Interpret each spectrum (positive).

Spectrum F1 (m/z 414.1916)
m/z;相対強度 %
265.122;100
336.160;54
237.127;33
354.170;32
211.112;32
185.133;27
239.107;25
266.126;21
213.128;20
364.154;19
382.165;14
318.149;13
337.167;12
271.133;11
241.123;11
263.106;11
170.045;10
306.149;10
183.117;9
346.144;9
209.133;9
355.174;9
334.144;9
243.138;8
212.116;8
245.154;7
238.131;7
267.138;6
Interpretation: Ion C23H28NO6+, likely [M+H]+ of C23H27NO6; structure open. Estimated probability 0.89. Elutes at 472 s.
Fragment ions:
- 382.165 = C22H24NO5+ loss of CH4O
- 364.154 = C22H22NO4+ loss of CH6O2
- 354.170 = C21H24NO4+ loss of C2H4O2
- 346.144 = C22H20NO3+ loss of CH8O3
- 337.167 = C18H25O6+ loss of C5H3N
- 336.160 = C21H22NO3+ loss of C2H6O3
- 334.144 = C21H20NO3+ loss of C2H8O3
- 318.149 = C21H20NO2+ loss of C2H8O4
- 306.149 = C20H20NO2+
- 271.133 = C17H19O3+
- 265.122 = C18H17O2+
- 245.154 = C16H21O2+
- 243.138 = C16H19O2+
- 241.123 = C16H17O2+
- 239.107 = C16H15O2+
- 237.127 = C17H17O+
- 213.128 = C15H17O+
- 211.112 = C15H15O+
- 209.133 = C16H17+
- 185.133 = C14H17+
- 183.117 = C14H15+
- 170.045 = C7H8NO4+

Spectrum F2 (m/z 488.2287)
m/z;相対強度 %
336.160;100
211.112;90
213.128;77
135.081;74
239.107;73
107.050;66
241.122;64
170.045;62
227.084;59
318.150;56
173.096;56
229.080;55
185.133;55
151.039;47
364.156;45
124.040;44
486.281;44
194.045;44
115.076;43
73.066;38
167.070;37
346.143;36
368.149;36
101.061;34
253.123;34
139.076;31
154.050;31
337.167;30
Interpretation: Ion formula probably C26H34NO8+. This ion alone may not settle the call. Estimated probability 0.64. Elutes at 472 s.
Fragment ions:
- 368.149 = C18H24O8+•
- 346.143 = C19H22O6+•
- 337.167 = C18H25O6+
- 336.160 = C21H22NO3+
- 253.123 = C17H17O2+
- 241.122 = C16H17O2+
- 239.107 = C16H15O2+
- 213.128 = C15H17O+
- 211.112 = C15H15O+
- 194.045 = C9H8NO4+
- 185.133 = C14H17+
- 173.096 = C12H13O+
- 170.045 = C7H8NO4+
- 167.070 = C9H11O3+
- 154.050 = C7H8NO3+
- 151.039 = C8H7O3+
- 139.076 = C8H11O2+
- 135.081 = C9H11O+
- 124.040 = C6H6NO2+
- 115.076 = C6H11O2+
- 107.050 = C7H7O+
- 101.061 = C5H9O2+
- 73.066 = C4H9O+

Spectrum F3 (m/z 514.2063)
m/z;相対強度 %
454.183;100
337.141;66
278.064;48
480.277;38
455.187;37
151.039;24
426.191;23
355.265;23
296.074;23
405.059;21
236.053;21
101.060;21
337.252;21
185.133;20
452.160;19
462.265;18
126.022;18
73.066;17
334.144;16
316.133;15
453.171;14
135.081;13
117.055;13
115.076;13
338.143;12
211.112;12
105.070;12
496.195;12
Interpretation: Neutral losses: C6H12O6 to 334.144. By mass alone: 117.055 C5H9O3+, 115.076 C6H11O2+, 105.070 C8H9+, 101.060 C5H9O2+, 73.066 C4H9O+. Ranked ion formulas (unconfirmed): C27H31F2N3O3P+ (75% of fragment height). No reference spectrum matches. Elutes at 473 s.

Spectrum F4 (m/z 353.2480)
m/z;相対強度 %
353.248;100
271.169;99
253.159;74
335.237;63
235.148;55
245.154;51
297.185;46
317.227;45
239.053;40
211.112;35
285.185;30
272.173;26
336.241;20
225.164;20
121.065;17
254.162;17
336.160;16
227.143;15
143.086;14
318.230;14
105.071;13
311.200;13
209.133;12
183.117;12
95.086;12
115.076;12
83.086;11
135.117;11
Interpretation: Composition C24H33O2+; not identified further. A better scan would help confirm this. Estimated probability 0.96. Elutes at 473 s.
Fragment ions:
- 353.248 = precursor
- 335.237 = C24H31O+ loss of H2O
- 317.227 = C24H29+ loss of 2 H2O
- 297.185 = C20H25O2+ loss of C4H8
- 285.185 = C19H25O2+ loss of C5H8
- 271.169 = C18H23O2+ loss of C6H10
- 253.159 = C18H21O+
- 245.154 = C16H21O2+
- 235.148 = C18H19+
- 227.143 = C16H19O+
- 225.164 = C17H21+
- 211.112 = C15H15O+
- 209.133 = C16H17+
- 183.117 = C14H15+
- 143.086 = C11H11+
- 135.117 = C10H15+
- 121.065 = C8H9O+
- 115.076 = C6H11O2+
- 105.071 = C8H9+
- 95.086 = C7H11+
- 83.086 = C6H11+

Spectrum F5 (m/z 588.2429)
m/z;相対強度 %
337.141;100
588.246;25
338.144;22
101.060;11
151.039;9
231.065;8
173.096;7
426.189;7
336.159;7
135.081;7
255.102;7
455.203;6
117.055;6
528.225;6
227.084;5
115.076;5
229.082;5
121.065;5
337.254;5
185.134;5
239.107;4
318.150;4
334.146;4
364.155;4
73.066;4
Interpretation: By mass alone: 117.055 C5H9O3+, 115.076 C6H11O2+, 101.060 C5H9O2+. No formula scored well. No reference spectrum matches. Elutes at 473 s.

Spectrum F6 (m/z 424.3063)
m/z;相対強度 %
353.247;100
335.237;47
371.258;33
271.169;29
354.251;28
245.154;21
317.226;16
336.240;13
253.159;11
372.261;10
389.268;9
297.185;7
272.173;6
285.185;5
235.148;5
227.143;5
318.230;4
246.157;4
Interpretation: Tentatively 7-Ketodeoxycholic acid, CC(CCC(=O)O)C1CCC2C3C(=O)CC4CC(O)CCC4(C)C3CC(O)C12C (C24H38O5, [M+NH4]+). Likely class: Steroids and steroid derivatives. Estimated probability 0.66. Elutes at 474 s.
Fragment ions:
- 371.258 = C24H35O3+ loss of 2 H2O + NH3
- 353.247 = C24H33O2+ loss of H9NO3
- 335.237 = C24H31O+ loss of H11NO4
- 227.143 = C16H19O+
Chance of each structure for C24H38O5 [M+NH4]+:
- 7-Ketodeoxycholic acid, CC(CCC(=O)O)C1CCC2C3C(=O)CC4CC(O)CCC4(C)C3CC(O)C12C (0.66)
- none of these (0.34)

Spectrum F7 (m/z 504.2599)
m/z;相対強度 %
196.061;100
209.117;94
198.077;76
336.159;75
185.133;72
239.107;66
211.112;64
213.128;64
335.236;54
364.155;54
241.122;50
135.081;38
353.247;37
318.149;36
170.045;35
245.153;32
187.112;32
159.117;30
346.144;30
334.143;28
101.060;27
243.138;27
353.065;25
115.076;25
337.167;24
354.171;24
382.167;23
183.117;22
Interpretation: Ion formula probably C27H38NO8+. This spectrum alone may not be enough to confirm it. Estimated probability 0.55. Elutes at 474 s.
Fragment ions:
- 364.155 = C19H24O7+•
- 354.171 = C21H24NO4+
- 353.247 = C24H33O2+
- 346.144 = C19H22O6+•
- 337.167 = C18H25O6+
- 336.159 = C18H24O6+•
- 334.143 = C18H22O6+•
- 318.149 = C18H22O5+•
- 243.138 = C16H19O2+
- 241.122 = C16H17O2+
- 239.107 = C16H15O2+
- 213.128 = C15H17O+
- 211.112 = C15H15O+
- 198.077 = C9H12NO4+
- 196.061 = C9H10NO4+
- 187.112 = C13H15O+
- 185.133 = C14H17+
- 183.117 = C14H15+
- 170.045 = C7H8NO4+
- 159.117 = C12H15+
- 135.081 = C9H11O+
- 115.076 = C6H11O2+
- 101.060 = C5H9O2+

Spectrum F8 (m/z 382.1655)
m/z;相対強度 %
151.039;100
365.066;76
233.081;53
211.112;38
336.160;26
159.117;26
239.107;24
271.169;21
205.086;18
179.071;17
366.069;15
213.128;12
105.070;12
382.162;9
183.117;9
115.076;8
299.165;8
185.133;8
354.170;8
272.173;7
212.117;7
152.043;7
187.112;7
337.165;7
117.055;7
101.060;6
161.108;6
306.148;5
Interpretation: Ion C22H24NO5+, likely [M+H]+ of C22H23NO5; structure open. Estimated probability 0.85. Elutes at 474 s.
Fragment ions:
- 382.162 = precursor
- 354.170 = C21H24NO4+ loss of CO
- 336.160 = C21H22NO3+ loss of CH2O2
- 299.165 = C19H23O3+ loss of C3HNO2
- 239.107 = C16H15O2+
- 233.081 = C13H13O4+
- 213.128 = C15H17O+
- 211.112 = C15H15O+
- 205.086 = C12H13O3+
- 187.112 = C13H15O+
- 185.133 = C14H17+
- 183.117 = C14H15+
- 179.071 = C10H11O3+
- 159.117 = C12H15+
- 151.039 = C8H7O3+
- 117.055 = C5H9O3+
- 115.076 = C6H11O2+
- 105.070 = C8H9+
- 101.060 = C5H9O2+

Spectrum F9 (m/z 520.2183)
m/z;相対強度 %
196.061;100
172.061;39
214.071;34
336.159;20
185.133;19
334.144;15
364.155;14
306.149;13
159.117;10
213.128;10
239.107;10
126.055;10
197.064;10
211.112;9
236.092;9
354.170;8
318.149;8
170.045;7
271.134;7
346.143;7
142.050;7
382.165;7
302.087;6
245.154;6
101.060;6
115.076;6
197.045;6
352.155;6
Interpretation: Ion C26H34NO10+, likely [M+H]+ of C26H33NO10; structure open. Estimated probability 0.77. Elutes at 475 s.
Fragment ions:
- 382.165 = C22H24NO5+
- 364.155 = C19H24O7+•
- 354.170 = C21H24NO4+
- 352.155 = C21H22NO4+
- 336.159 = C21H22NO3+
- 334.144 = C18H22O6+•
- 306.149 = C20H20NO2+
- 302.087 = C12H16NO8+
- 271.134 = C17H19O3+
- 245.154 = C16H21O2+
- 239.107 = C16H15O2+
- 236.092 = C12H14NO4+
- 214.071 = C9H12NO5+
- 213.128 = C15H17O+
- 211.112 = C15H15O+
- 197.045 = C9H9O5+
- 196.061 = C9H10NO4+
- 185.133 = C14H17+
- 172.061 = C7H10NO4+
- 170.045 = C7H8NO4+
- 159.117 = C12H15+
- 142.050 = C6H8NO3+
- 126.055 = C6H8NO2+
- 115.076 = C6H11O2+
- 101.060 = C5H9O2+

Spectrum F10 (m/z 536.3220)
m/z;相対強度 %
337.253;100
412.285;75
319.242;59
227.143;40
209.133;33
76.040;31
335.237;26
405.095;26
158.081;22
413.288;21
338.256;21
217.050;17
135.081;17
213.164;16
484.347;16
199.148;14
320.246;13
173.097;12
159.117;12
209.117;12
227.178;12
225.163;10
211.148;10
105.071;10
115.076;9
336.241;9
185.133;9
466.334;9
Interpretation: By mass alone: 159.117 C12H15+, 135.081 C9H11O+, 115.076 C6H11O2+, 105.071 C8H9+, 76.040 C2H6NO2+. No formula scored well. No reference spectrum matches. Elutes at 478 s.

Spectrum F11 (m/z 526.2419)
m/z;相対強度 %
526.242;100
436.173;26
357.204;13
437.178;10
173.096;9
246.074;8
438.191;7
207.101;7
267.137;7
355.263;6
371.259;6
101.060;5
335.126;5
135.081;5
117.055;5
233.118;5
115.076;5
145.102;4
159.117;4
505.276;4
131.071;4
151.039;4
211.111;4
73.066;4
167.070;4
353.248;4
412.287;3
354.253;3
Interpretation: By mass alone: 159.117 C12H15+, 145.102 C11H13+, 135.081 C9H11O+, 131.071 C6H11O3+, 117.055 C5H9O3+, 115.076 C6H11O2+, 101.060 C5H9O2+. No formula scored well. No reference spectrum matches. Elutes at 479 s.

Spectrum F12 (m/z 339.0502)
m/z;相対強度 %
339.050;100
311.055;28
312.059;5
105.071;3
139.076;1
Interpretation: By mass alone: 105.071 C8H9+. Ranked ion formulas (unconfirmed): C18H11O7+ (80% of fragment height). If right, neutral C18H10O7, [M+H]+. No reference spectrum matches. Elutes at 479 s.

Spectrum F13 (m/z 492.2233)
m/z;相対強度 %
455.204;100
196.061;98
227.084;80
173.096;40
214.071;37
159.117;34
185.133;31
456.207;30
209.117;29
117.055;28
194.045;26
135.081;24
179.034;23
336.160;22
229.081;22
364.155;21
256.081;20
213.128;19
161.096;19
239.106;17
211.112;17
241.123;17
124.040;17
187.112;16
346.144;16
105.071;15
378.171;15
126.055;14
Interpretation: Ion formula probably C25H34NO9+. A better scan would help confirm this. Estimated probability 0.71. Elutes at 479 s.
Fragment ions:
- 378.171 = C23H24NO4+
- 364.155 = C22H22NO4+
- 346.144 = C22H20NO3+
- 241.123 = C16H17O2+
- 214.071 = C9H12NO5+
- 213.128 = C15H17O+
- 211.112 = C15H15O+
- 196.061 = C9H10NO4+
- 194.045 = C9H8NO4+
- 187.112 = C13H15O+
- 185.133 = C14H17+
- 179.034 = C9H7O4+
- 173.096 = C12H13O+
- 161.096 = C11H13O+
- 159.117 = C12H15+
- 135.081 = C9H11O+
- 126.055 = C6H8NO2+
- 124.040 = C6H6NO2+
- 117.055 = C5H9O3+
- 105.071 = C8H9+

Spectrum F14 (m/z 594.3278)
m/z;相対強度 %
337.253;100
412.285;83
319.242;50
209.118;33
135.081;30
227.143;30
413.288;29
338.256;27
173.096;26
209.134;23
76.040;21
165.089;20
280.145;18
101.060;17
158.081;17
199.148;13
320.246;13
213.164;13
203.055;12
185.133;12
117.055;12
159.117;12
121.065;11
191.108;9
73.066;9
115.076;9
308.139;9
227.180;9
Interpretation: By mass alone: 159.117 C12H15+, 135.081 C9H11O+, 121.065 C8H9O+, 117.055 C5H9O3+, 115.076 C6H11O2+, 101.060 C5H9O2+, 76.040 C2H6NO2+. No formula scored well. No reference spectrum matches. Elutes at 480 s.

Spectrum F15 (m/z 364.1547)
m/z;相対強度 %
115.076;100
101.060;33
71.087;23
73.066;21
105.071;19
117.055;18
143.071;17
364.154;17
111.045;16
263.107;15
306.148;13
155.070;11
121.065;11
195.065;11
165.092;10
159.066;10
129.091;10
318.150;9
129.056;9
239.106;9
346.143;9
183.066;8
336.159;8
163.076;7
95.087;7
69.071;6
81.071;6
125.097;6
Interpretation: Ion formula probably C22H22NO4+. A better scan would help confirm this. Estimated probability 0.86. Elutes at 481 s.
Fragment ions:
- 364.154 = precursor
- 336.159 = C21H22NO3+ loss of CO
- 318.150 = C21H20NO2+ loss of CH2O2
- 263.107 = C18H15O2+
- 195.065 = C10H11O4+
- 183.066 = C9H11O4+
- 165.092 = C10H13O2+
- 163.076 = C10H11O2+
- 159.066 = C7H11O4+
- 155.070 = C8H11O3+
- 143.071 = C7H11O3+
- 129.091 = C7H13O2+
- 129.056 = C6H9O3+
- 125.097 = C8H13O+
- 121.065 = C8H9O+
- 117.055 = C5H9O3+
- 115.076 = C6H11O2+
- 111.045 = C6H7O2+
- 105.071 = C8H9+
- 101.060 = C5H9O2+
- 95.087 = C7H11+
- 81.071 = C6H9+
- 73.066 = C4H9O+
- 71.087 = C5H11+
- 69.071 = C5H9+

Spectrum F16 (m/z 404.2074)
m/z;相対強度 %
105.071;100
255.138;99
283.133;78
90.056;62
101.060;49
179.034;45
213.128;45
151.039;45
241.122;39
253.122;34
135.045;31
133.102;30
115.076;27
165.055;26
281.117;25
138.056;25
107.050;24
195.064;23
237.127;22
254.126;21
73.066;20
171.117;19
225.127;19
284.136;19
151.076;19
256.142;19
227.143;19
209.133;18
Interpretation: Ion formula probably C22H30NO6+. Estimated probability 0.60. Elutes at 481 s.
Fragment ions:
- 283.133 = C18H19O3+
- 255.138 = C17H19O2+
- 253.122 = C17H17O2+
- 241.122 = C16H17O2+
- 237.127 = C17H17O+
- 225.127 = C16H17O+
- 213.128 = C15H17O+
- 209.133 = C16H17+
- 179.034 = C9H7O4+
- 171.117 = C13H15+
- 165.055 = C9H9O3+
- 151.076 = C9H11O2+
- 151.039 = C8H7O3+
- 138.056 = C7H8NO2+
- 135.045 = C8H7O2+
- 133.102 = C10H13+
- 115.076 = C6H11O2+
- 107.050 = C7H7O+
- 105.071 = C8H9+
- 101.060 = C5H9O2+
- 90.056 = C3H8NO2+
- 73.066 = C4H9O+

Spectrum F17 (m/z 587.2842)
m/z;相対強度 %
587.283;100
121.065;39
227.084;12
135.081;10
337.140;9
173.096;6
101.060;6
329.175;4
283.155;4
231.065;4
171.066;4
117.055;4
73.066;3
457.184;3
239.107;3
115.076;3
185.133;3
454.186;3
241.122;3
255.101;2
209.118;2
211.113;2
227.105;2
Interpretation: By mass alone: 135.081 C9H11O+, 121.065 C8H9O+, 117.055 C5H9O3+, 115.076 C6H11O2+, 101.060 C5H9O2+, 73.066 C4H9O+. No formula scored well. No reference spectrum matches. Elutes at 483 s.

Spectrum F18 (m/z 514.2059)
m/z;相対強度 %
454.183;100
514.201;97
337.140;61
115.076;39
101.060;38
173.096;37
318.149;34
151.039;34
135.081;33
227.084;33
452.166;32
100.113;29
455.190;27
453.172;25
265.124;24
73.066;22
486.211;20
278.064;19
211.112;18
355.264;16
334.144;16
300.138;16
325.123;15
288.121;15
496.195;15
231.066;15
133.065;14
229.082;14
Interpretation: Neutral losses: C6H12O6 to 334.144. By mass alone: 135.081 C9H11O+, 115.076 C6H11O2+, 101.060 C5H9O2+, 100.113 C6H14N+, 73.066 C4H9O+. No formula scored well. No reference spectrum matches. Elutes at 484 s.

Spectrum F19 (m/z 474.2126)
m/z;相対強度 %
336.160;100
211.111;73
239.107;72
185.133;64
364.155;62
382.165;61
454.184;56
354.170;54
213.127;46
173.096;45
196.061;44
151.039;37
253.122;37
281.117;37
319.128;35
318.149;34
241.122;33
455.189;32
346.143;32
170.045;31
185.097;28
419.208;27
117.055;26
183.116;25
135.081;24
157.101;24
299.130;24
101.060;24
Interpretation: Ion C25H32NO8+, likely [M+H]+ of C25H31NO8; structure open. Estimated probability 0.84. Elutes at 490 s.
Fragment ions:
- 419.208 = C23H31O7+ loss of C2HNO
- 382.165 = C22H24NO5+ loss of C3H8O3
- 364.155 = C22H22NO4+
- 354.170 = C21H24NO4+
- 346.143 = C19H22O6+•
- 336.160 = C21H22NO3+
- 319.128 = C13H21NO8+•
- 281.117 = C18H17O3+
- 239.107 = C16H15O2+
- 213.127 = C15H17O+
- 196.061 = C9H10NO4+
- 185.133 = C14H17+
- 185.097 = C13H13O+
- 173.096 = C12H13O+
- 170.045 = C7H8NO4+
- 157.101 = C12H13+
- 151.039 = C8H7O3+
- 135.081 = C9H11O+
- 117.055 = C5H9O3+
- 101.060 = C5H9O2+

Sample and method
Species: Fusarium fujikuroi
MS platform: Q Exactive
Study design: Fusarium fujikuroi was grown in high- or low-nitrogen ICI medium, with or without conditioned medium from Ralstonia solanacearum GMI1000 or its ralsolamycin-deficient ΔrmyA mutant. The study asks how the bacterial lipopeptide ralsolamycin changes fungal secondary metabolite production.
Sample metadata: medium: low-nitrogen ICI medium (6 mM NH4NO3); material: culture extract; treatment: conditioned medium of R. solanacearum ΔrmyA mutant (no ralsolamycin)
Data set: Fusarium
Accession: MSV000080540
